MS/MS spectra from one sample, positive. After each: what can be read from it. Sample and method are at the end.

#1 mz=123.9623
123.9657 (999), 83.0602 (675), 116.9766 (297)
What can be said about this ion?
Likely inorganic or metal-containing ion. A better scan would help confirm this. Elutes at 10.2 min.

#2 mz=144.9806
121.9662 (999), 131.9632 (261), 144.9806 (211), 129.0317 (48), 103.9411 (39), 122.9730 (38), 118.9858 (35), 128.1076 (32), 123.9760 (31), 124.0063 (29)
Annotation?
Likely inorganic or metal-containing ion. Elutes at 10.2 min.

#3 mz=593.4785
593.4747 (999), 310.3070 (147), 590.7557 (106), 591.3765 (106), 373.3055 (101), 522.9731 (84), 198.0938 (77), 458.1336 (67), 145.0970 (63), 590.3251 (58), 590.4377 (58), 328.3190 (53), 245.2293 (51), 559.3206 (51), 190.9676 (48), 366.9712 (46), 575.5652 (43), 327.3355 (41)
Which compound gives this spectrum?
Ion formula probably C36H65O6+. A better scan would help confirm this. Elutes at 10.3 min.

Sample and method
Species: Homo sapiens
Instrument: maXis impact HD
Study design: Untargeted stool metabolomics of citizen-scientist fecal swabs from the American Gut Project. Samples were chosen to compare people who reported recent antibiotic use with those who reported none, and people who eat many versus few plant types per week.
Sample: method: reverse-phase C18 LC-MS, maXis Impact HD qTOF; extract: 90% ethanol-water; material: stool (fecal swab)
Study: American Gut Phase 1 - Metabolomics
